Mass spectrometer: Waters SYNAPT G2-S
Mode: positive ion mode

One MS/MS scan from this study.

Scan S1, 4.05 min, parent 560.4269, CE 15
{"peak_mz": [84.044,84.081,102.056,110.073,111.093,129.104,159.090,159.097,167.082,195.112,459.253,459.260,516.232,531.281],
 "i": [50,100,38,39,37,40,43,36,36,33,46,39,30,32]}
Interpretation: Not annotated. The spectrum may be mixed.
